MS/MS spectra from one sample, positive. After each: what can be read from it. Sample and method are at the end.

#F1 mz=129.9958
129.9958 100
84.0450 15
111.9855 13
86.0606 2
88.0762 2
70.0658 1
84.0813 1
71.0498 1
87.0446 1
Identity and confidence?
Losses from the precursor: H2O to 111.9855. It comes off at 5.7 min.

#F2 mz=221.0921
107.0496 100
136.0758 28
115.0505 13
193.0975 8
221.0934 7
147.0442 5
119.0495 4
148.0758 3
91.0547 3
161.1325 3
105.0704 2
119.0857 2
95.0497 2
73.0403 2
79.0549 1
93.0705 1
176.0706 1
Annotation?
Likely O=C1CNC(=O)C(Cc2ccc(O)cc2)N1 or a close isomer (C11H12N2O3, [M+H]+). It comes off at 5.8 min.
Assigned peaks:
107.0496: C7H7O+
115.0505: C4H7N2O2+
136.0758: C8H10NO+ (C3H3NO2 lost)
147.0442: C9H7O2+ (C2H6N2O lost)
193.0975: C10H13N2O2+ (CO lost)
221.0934: C11H13N2O3+ precursor
Candidates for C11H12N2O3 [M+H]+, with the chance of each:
O=C1CNC(=O)C(Cc2ccc(O)cc2)N1, p=0.71
5-[(4-hydroxyphenyl)methyl]-1,3-diazinane-2,4-dione, O=C1NCC(Cc2ccc(O)cc2)C(=O)N1, p=0.03
something else, p=0.26

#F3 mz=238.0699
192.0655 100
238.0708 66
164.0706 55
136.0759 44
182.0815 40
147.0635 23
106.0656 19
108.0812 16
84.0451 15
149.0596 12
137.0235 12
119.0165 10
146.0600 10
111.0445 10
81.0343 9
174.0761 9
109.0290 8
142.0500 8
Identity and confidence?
Losses from the precursor: CH2O2 to 192.0655, C2H2O3 to 164.0706. Small ions: 146.0600 C9H8NO+, 142.0500 C6H8NO3+, 136.0759 C8H10NO+, 111.0445 C6H7O2+, 109.0290 C6H5O2+, 108.0812 C7H10N+, 106.0656 C7H8N+. It comes off at 5.5 min.

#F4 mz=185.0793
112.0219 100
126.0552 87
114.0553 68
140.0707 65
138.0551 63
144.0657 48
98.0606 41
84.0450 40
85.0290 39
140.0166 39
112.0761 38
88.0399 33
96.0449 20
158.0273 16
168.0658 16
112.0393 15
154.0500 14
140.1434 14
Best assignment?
Small ions: 154.0500 C7H8NO3+, 144.0657 C6H10NO3+, 140.0707 C7H10NO2+, 138.0551 C7H8NO2+, 126.0552 C6H8NO2+, 114.0553 C5H8NO2+, 112.0761 C6H10NO+, 112.0393 C5H6NO2+. It comes off at 5.6 min.

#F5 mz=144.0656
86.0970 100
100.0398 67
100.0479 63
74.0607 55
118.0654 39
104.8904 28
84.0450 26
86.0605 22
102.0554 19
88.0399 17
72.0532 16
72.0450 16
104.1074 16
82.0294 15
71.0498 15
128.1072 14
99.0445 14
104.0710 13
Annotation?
Composition C6H10NO3+; not identified further. This scan alone may not settle the call. Much of the strong signal is not assigned to this ion. It comes off at 5.7 min.

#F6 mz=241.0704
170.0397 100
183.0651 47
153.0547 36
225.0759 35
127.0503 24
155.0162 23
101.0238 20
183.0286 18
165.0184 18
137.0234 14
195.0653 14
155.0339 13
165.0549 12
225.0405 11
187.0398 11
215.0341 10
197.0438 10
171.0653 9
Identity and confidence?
Best ion formula, uncertain: C11H13O6+. It comes off at 5.6 min.
Assigned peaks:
101.0238: C4H5O3+
137.0234: C7H5O3+
153.0547: C8H9O3+ (C3H4O3 lost)
155.0339: C7H7O4+ (C4H6O2 lost)
165.0184: C8H5O4+ (C3H8O2 lost)
165.0549: C9H9O3+ (C2H4O3 lost)
171.0653: C8H11O4+ (C3H2O2 lost)
183.0286: C8H7O5+ (C3H6O lost)
183.0651: C9H11O4+ (C2H2O2 lost)
187.0398: C11H7O3+ (3 H2O lost)
195.0653: C10H11O4+ (CH2O2 lost)
225.0405: C10H9O6+ (CH4 lost)

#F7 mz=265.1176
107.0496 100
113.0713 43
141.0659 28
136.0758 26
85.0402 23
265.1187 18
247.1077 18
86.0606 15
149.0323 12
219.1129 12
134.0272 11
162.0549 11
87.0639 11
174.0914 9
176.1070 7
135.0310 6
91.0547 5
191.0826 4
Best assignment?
[M+H]+ of C13H16N2O4; a weak lead is CC(O)C1NC(=O)C(Cc2ccc(O)cc2)NC1=O or something close to it. It comes off at 5.5 min.
Assigned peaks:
85.0402: C3H5N2O+
86.0606: C4H8NO+
91.0547: C7H7+
107.0496: C7H7O+
113.0713: C5H9N2O+
136.0758: C8H10NO+
141.0659: C6H9N2O2+
162.0549: C9H8NO2+
174.0914: C11H12NO+ (C2H5NO3 lost)
176.1070: C11H14NO+ (C2H3NO3 lost)
191.0826: C10H11N2O2+ (C3H6O2 lost)
219.1129: C12H15N2O2+ (CH2O2 lost)
247.1077: C13H15N2O3+ (H2O lost)
265.1187: C13H17N2O4+ precursor
Candidates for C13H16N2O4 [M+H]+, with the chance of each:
CC(O)C1NC(=O)C(Cc2ccc(O)cc2)NC1=O, p=0.57
O=C1NC(Cc2ccc(O)cc2)C(=O)NC1CCO (in silico), p=0.04
something else, p=0.39

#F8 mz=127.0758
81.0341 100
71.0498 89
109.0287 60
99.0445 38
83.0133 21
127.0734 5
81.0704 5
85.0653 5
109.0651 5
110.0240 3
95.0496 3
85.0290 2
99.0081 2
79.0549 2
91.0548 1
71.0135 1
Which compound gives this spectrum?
Likely formula C7H10O2 ([M+H]+, ion C7H11O2+). It comes off at 5.8 min.
Assigned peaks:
71.0498: C4H7O+ (C3H4O lost)
81.0341: C5H5O+ (C2H6O lost)
81.0704: C6H9+ (CH2O2 lost)
83.0133: C4H3O2+ (C3H8 lost)
85.0653: C5H9O+ (C2H2O lost)
99.0445: C5H7O2+ (C2H4 lost)
109.0651: C7H9O+ (H2O lost)
Candidates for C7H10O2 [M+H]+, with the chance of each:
2-(Ethoxymethyl)furan, CCOCc1ccco1, p=0.34
6-heptynoic acid, C#CCCCCC(=O)O, p=0.08
3-propylcyclobutane-1,2-dione, CCCC1CC(=O)C1=O, p=0.03
something else, p=0.55

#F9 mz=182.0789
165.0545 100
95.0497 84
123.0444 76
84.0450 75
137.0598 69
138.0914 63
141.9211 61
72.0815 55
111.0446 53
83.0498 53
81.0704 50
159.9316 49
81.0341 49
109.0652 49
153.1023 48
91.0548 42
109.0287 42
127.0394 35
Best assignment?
Best ion formula, uncertain: C7H13NNaO3+. Another ion of the same compound would help confirm this. It comes off at 5.5 min.
Assigned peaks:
72.0815: C4H10N+
81.0341: C5H5O+
81.0704: C6H9+
83.0498: C5H7O+ (C2H6NNaO2 lost)
84.0450: C4H6NO+ (C3H7NaO2 lost)
91.0548: C7H7+ (H6NNaO3 lost)
95.0497: C6H7O+ (CH6NNaO2 lost)
109.0287: C6H5O2+ (CH8NNaO lost)
109.0652: C7H9O+ (H4NNaO2 lost)
111.0446: C6H7O2+ (CH6NNaO lost)
123.0444: C7H7O2+ (H6NNaO lost)
127.0394: C6H7O3+ (CH6NNa lost)

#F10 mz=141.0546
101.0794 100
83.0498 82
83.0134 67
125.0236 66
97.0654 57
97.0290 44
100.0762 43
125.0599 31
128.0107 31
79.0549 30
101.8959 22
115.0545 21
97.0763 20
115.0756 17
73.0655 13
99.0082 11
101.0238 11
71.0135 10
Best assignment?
Composition C7H9O3+; not identified further. It comes off at 5.6 min.
Assigned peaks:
71.0135: C3H3O2+ (C4H6O lost)
79.0549: C6H7+ (CH2O3 lost)
83.0134: C4H3O2+ (C3H6O lost)
83.0498: C5H7O+ (C2H2O2 lost)
97.0290: C5H5O2+ (C2H4O lost)
97.0654: C6H9O+ (CO2 lost)
99.0082: C4H3O3+ (C3H6 lost)
101.0238: C4H5O3+ (C3H4 lost)
125.0236: C6H5O3+ (CH4 lost)

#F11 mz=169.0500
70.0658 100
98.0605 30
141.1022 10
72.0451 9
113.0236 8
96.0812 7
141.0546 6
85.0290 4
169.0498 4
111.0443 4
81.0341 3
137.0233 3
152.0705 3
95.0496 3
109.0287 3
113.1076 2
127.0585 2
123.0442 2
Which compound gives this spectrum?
Small ions: 141.0546 C7H9O3+, 113.0236 C5H5O3+. It comes off at 5.6 min.

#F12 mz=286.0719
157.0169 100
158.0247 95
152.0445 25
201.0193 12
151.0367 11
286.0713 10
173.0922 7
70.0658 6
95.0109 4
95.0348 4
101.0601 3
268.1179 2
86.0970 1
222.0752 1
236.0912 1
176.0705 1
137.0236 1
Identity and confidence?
Likely formula C10H17NO5S ([M+Na]+, ion C10H17NNaO5S+). It comes off at 5.7 min.
Assigned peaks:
70.0658: C4H8N+
95.0109: C3H4NaO2+
151.0367: C6H8NaO3+
157.0169: C3H9O5S+
158.0247: C4H9NNaO2S+
201.0193: C6H10NaO4S+ (C4H7NO lost)
286.0713: C10H17NNaO5S+ precursor

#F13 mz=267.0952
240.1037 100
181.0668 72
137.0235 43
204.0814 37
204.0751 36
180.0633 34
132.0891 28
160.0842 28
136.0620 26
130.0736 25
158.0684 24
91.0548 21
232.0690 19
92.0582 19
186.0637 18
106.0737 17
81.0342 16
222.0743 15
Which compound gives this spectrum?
Likely formula C10H16N2O5 ([M+Na]+, ion C10H16N2NaO5+). Another ion of the same compound would help confirm this. It comes off at 5.5 min.
Assigned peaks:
81.0342: C5H5O+
91.0548: C7H7+
137.0235: C7H5O3+
180.0633: C7H11NNaO3+ (C3H5NO2 lost)
186.0637: C7H10N2O4+•
222.0743: C9H13NNaO4+ (CH3NO lost)

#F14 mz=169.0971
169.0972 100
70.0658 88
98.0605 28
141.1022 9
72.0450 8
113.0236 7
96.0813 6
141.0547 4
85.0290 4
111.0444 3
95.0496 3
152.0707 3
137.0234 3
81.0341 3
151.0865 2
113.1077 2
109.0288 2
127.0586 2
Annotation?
Tentatively Cyclo(-Ala-Pro), CC1N=C(O)C2CCCN2C1=O (C8H12N2O2, [M+H]+). It comes off at 5.6 min.
Assigned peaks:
70.0658: C4H8N+ (C4H5NO2 lost)
72.0450: C3H6NO+ (C5H7NO lost)
85.0290: C4H5O2+ (C4H8N2 lost)
96.0813: C6H10N+ (C2H3NO2 lost)
98.0605: C5H8NO+ (C3H5NO lost)
141.1022: C7H13N2O+ (CO lost)
169.0972: C8H13N2O2+ precursor
Candidates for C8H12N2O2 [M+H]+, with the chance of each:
Cyclo(-Ala-Pro), CC1N=C(O)C2CCCN2C1=O, p=0.70
something else, p=0.30

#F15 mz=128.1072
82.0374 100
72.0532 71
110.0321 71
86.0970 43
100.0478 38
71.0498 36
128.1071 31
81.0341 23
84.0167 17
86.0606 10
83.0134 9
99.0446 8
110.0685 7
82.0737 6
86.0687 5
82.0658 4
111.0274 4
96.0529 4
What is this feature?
Likely formula C7H13NO ([M+H]+, ion C7H14NO+). Much of the strong signal is not assigned to this ion. It comes off at 5.8 min.

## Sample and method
Source given for the study: Streptomyces
Mass spectrometer: Q Exactive
Study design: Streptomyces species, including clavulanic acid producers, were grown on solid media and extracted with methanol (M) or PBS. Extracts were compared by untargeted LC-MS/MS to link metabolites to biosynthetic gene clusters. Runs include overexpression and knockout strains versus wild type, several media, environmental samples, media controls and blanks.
Genotype: wild type
Extract: methanol
Title: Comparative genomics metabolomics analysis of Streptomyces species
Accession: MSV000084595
